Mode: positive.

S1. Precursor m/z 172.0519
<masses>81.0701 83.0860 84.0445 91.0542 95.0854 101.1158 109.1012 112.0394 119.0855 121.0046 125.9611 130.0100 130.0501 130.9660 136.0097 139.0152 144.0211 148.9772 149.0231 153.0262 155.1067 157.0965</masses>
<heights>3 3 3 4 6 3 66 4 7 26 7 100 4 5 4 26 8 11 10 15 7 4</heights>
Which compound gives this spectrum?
Low-mass fragments fit 95.0854 C7H11+. tR 8.9 min.

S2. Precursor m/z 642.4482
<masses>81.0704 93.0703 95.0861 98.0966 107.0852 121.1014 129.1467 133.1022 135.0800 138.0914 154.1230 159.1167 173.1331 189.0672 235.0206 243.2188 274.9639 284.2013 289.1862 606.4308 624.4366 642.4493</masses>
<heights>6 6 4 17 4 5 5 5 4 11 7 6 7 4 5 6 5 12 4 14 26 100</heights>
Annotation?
C37H60N3O6+; most likely C37H59N3O6 as [M+H]+. No structure assigned. A better scan would help confirm this. tR 9.0 min.
Peak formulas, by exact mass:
- 81.0704 C6H9+
- 93.0703 C7H9+
- 95.0861 C7H11+
- 98.0966 C6H12N+
- 107.0852 C8H11+
- 121.1014 C9H13+
- 135.0800 C9H11O+
- 138.0914 C8H12NO+
- 154.1230 C9H16NO+
- 159.1167 C12H15+
- 173.1331 C13H17+
- 284.2013 C19H26NO+
- 624.4366 C37H58N3O5+ (loss of H2O)
- 642.4493 precursor

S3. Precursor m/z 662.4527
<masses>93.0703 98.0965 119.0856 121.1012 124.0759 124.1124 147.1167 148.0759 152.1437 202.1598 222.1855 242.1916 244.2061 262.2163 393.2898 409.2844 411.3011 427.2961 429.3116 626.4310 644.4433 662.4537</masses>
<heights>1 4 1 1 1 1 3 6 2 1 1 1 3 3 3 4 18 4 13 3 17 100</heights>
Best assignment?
Best ion formula, uncertain: C40H60N3O5+. tR 9.0 min.
Peak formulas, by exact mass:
- 93.0703 C7H9+
- 98.0965 C6H12N+
- 119.0856 C9H11+
- 121.1012 C9H13+
- 124.0759 C7H10NO+
- 124.1124 C8H14N+
- 147.1167 C11H15+
- 148.0759 C9H10NO+
- 152.1437 C10H18N+
- 202.1598 C14H20N+
- 222.1855 C14H24NO+
- 244.2061 C17H26N+
- 262.2163 C17H28NO+
- 393.2898 C26H37N2O+
- 409.2844 C26H37N2O2+
- 411.3011 C26H39N2O2+
- 427.2961 C26H39N2O3+
- 429.3116 C26H41N2O3+
- 626.4310 C40H56N3O3+ (loss of 2 H2O)
- 644.4433 C40H58N3O4+ (loss of H2O)
- 662.4537 precursor

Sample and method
Source given for the study: environmental samples
MS platform: Q Exactive
Extract: solid phase extraction (PPL), methanol
Material: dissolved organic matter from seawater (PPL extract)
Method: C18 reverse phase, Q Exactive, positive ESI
Title: Lab ETNP 2017 and 2018
Tags: DOM, marine metabolomes
